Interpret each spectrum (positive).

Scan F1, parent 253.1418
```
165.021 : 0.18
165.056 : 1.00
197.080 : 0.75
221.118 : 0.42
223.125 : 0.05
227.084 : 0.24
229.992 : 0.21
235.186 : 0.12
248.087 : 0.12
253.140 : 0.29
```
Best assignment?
Ion formula probably C14H21O4+. Retention 5.7 min.
Annotated peaks: m/z 165.056 C9H9O3+ (C5H12O lost) | m/z 197.080 C10H13O4+ (C4H8 lost) | m/z 221.118 C13H17O3+ (CH4O lost) | m/z 253.140 precursor
Structure candidates for C14H20O4 [M+H]+, most likely first: methyl 4-butoxy-2-methoxy-6-methylbenzoate, CCCCOc1cc(C)c(C(=O)OC)c(OC)c1 18% | ubiquinol, COc1c(O)c(C)c(CC=C(C)C)c(O)c1OC 3% | none of these 79%

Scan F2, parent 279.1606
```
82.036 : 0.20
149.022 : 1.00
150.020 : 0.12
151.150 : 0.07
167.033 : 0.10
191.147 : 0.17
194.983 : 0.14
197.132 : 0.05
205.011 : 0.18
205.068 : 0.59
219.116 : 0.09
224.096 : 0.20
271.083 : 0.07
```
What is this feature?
C16H23O4+; most likely C16H22O4 as [M+H]+. No structure assigned. Much of the strong signal is not assigned to this ion. Retention 6.3 min.

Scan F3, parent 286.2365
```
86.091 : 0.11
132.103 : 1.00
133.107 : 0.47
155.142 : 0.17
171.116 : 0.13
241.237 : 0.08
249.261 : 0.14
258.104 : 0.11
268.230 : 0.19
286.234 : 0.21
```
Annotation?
C16H32NO3+; most likely C16H31NO3 as [M+H]+. No structure assigned. A better scan would help confirm this. Retention 5.7 min.
Annotated peaks: m/z 132.103 C6H14NO2+ | m/z 155.142 C10H19O+
Structure candidates for C16H31NO3 [M+H]+, most likely first: 2-(decanoylamino)hexanoic acid, CCCCCCCCCC(=O)NC(CCCC)C(=O)O 24% | Leu-C10:0, CCCCCCCCCC(=O)NC(CC(C)C)C(=O)O 11% | 2-(decanoylamino)-3-methylpentanoic acid, CCCCCCCCCC(=O)NC(C(=O)O)C(C)CC (in silico) 5% | none of these 60%

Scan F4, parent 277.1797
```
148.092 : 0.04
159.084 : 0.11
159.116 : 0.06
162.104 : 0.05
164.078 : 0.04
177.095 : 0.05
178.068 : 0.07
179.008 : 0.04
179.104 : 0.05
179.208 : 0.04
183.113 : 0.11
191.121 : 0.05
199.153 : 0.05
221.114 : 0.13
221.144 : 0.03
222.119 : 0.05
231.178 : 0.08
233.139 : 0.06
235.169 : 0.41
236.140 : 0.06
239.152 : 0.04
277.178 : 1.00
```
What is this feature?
Ion formula probably C17H25O3+. A better scan would help confirm this. Retention 6.1 min.

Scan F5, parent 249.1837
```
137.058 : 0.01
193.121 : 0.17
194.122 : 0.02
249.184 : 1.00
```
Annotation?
Likely 3',5'-Bis(tert-butyl)-4'-hydroxyacetophenone, CC(=O)c1cc(C(C)(C)C)c(O)c(C(C)(C)C)c1 (C16H24O2, [M+H]+). Retention 5.9 min.
Annotated peaks: m/z 137.058 C8H9O2+ | m/z 193.121 C12H17O2+ (*c1cc(C(C)=O)cc(C(C)(C)C)c1O) | m/z 249.184 precursor
Structure candidates for C16H24O2 [M+H]+, most likely first: 3',5'-Bis(tert-butyl)-4'-hydroxyacetophenone, CC(=O)c1cc(C(C)(C)C)c(O)c(C(C)(C)C)c1 86% | 1-(3,5-dibutyl-4-hydroxyphenyl)ethanone, CCCCc1cc(C(C)=O)cc(CCCC)c1O 4% | none of these 10%

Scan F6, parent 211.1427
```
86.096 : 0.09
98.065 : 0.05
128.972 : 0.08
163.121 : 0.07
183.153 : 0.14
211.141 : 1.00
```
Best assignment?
C11H19N2O2+; most likely C11H18N2O2 as [M+H]+. No structure assigned. Retention 6.1 min.

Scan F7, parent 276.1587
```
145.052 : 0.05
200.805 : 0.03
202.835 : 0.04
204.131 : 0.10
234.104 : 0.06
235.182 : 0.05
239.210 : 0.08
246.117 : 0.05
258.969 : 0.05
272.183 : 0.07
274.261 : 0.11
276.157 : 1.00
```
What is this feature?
Ion formula probably C16H22NO3+. Another ion of the same compound would help confirm this. Retention 5.7 min.

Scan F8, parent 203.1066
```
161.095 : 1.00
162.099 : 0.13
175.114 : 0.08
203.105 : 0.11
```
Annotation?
[M+H]+ of C13H14O2; a weak lead is CC(=O)c1ccc2c(c1)C=CC(C)(C)O2 or something close to it. A better scan would help confirm this. Retention 6.1 min.
Annotated peaks: m/z 161.095 C11H13O+ (C2H2O lost) | m/z 203.105 precursor
Structure candidates for C13H14O2 [M+H]+, most likely first: CC(=O)c1ccc2c(c1)C=CC(C)(C)O2 40% | octadecanoyl-[ACP], C=C(C)C1Cc2cc(C(C)=O)ccc2O1 8% | none of these 52%

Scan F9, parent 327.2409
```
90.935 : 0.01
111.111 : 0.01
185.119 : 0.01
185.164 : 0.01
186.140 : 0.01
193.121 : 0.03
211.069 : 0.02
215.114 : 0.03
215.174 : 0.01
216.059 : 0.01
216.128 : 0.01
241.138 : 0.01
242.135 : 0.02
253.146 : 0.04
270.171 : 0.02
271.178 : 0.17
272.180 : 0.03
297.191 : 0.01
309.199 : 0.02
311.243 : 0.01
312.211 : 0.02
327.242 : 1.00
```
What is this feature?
C21H31N2O+; most likely C21H30N2O as [M+H]+. No structure assigned. A better scan would help confirm this. Retention 6.3 min.
Annotated peaks: m/z 185.164 C10H21N2O+ | m/z 271.178 C17H23N2O+ (C4H8 lost) | m/z 327.242 precursor

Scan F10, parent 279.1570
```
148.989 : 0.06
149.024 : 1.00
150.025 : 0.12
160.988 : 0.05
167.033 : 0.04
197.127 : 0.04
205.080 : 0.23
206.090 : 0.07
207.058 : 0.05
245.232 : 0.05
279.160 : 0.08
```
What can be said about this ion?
C16H23O4+; most likely C16H22O4 as [M+H]+. No structure assigned. A better scan would help confirm this. Retention 6.3 min.
Annotated peaks: m/z 149.024 C8H5O3+ | m/z 167.033 C8H7O4+ | m/z 279.160 precursor
Structure candidates for C16H22O4 [M+H]+, most likely first: Dibutyl phthalate, CCCCOC(=O)c1ccccc1C(=O)OCCCC 31% | none of these 69%

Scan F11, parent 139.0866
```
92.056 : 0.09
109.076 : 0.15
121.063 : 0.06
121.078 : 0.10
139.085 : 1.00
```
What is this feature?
Ion formula probably C7H11N2O+. Retention 6.2 min.
Annotated peaks: m/z 109.076 C6H9N2+ (CH2O lost) | m/z 121.078 C7H9N2+ (H2O lost) | m/z 139.085 precursor
Structure candidates for C7H10N2O [M+H]+, most likely first: 3-(1H-imidazol-2-yl)but-3-en-1-ol, C=C(CCO)c1ncc[nH]1 10% | none of these 90%

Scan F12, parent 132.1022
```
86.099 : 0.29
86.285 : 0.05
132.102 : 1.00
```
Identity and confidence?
Composition C6H14NO2+; not identified further. A better scan would help confirm this. Retention 6.4 min.

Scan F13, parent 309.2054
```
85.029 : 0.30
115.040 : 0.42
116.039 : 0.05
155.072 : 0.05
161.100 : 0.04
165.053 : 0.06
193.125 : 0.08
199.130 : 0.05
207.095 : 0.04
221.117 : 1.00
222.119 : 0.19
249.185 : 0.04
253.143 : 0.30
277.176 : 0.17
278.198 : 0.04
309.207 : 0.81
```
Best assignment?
C18H29O4+; most likely C18H28O4 as [M+H]+. No structure assigned. Retention 5.9 min.
Annotated peaks: m/z 85.029 C4H5O2+ | m/z 115.040 C5H7O3+ | m/z 155.072 C8H11O3+ | m/z 165.053 C9H9O3+ | m/z 199.130 C11H19O3+ | m/z 221.117 C13H17O3+ (C5H12O lost) | m/z 249.185 C16H25O2+ (C2H4O2 lost) | m/z 253.143 C14H21O4+ (C4H8 lost) | m/z 309.207 precursor

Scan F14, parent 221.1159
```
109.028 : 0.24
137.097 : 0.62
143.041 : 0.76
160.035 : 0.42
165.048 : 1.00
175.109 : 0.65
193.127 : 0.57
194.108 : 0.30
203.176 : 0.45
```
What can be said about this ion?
Losses from the precursor: CH2O2 to 175.109. Small ions: 137.097 C9H13O+. Retention 5.7 min.

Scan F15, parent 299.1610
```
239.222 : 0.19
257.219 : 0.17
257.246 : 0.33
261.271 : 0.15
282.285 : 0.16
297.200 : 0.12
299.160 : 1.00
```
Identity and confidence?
Ion formula probably C17H24NaO3+. Another ion of the same compound would help confirm this. Retention 5.7 min.

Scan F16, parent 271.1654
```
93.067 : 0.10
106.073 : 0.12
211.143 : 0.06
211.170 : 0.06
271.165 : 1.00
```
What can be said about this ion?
Ion formula probably C16H24NaO2+. Another ion of the same compound would help confirm this. Retention 5.9 min.

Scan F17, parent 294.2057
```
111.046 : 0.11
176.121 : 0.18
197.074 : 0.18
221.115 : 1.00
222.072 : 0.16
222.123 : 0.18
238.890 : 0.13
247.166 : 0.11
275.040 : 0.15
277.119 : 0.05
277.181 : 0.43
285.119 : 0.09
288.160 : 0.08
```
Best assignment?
Ion formula probably C17H28NO3+. Retention 5.7 min.
Annotated peaks: m/z 221.115 C13H17O3+ (C4H11N lost) | m/z 277.181 C17H25O3+ (NH3 lost)

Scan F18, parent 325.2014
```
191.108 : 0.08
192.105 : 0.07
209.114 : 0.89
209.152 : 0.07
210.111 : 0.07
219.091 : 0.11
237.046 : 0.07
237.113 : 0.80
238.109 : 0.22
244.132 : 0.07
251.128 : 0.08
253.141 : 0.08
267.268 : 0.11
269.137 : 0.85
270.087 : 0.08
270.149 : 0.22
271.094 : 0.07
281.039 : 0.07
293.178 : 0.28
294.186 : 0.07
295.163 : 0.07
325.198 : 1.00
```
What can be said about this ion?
C18H29O5+; most likely C18H28O5 as [M+H]+. No structure assigned. A better scan would help confirm this. Retention 5.7 min.
Annotated peaks: m/z 191.108 C12H15O2+ | m/z 209.152 C13H21O2+ | m/z 237.113 C13H17O4+ (C5H12O lost) | m/z 251.128 C14H19O4+ (C4H10O lost) | m/z 253.141 C14H21O4+ (C4H8O lost) | m/z 269.137 C14H21O5+ (C4H8 lost) | m/z 325.198 precursor

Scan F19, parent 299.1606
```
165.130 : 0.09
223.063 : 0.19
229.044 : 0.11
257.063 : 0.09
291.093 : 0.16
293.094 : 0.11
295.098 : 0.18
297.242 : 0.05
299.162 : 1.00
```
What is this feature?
Ion formula probably C17H24NaO3+. Another ion of the same compound would help confirm this. Retention 6.1 min.

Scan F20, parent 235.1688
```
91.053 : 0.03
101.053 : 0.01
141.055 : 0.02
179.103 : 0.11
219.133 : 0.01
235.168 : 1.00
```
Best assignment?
[M+H]+ of C15H22O2; best candidate, uncertain: heptyl 2-methylbenzoate, CCCCCCCOC(=O)c1ccccc1C. Retention 5.9 min.

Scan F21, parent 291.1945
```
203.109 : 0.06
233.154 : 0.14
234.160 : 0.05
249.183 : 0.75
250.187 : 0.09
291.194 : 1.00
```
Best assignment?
Composition C18H27O3+; not identified further. A better scan would help confirm this. Retention 5.7 min.
Annotated peaks: m/z 233.154 C15H21O2+ (C3H6O lost) | m/z 249.183 C16H25O2+ (C2H2O lost) | m/z 291.194 precursor
Structure candidates for C18H26O3 [M+H]+, most likely first: Octinoxate, CCCCC(CC)COC(=O)C=Cc1ccc(OC)cc1 12% | COc1cc(C)c(OC(C)=O)c2c1C(C)CCC2C(C)C 3% | none of these 85%

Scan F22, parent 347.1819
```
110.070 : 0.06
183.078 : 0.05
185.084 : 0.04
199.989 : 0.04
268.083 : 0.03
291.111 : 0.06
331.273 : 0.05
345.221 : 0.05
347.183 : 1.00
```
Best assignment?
Ion formula probably C18H28NaO5+. Another ion of the same compound would help confirm this. Retention 5.7 min.

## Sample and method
Organism or sample type: Staphylococcus capitis
Mass spectrometer: maXis
Extract: methanol
Medium: Tryptic Soy Broth
Setting: healthy human skin isolate
Material: bacterial culture supernatant extract
Title: Staphylococcus healthy skin isolates
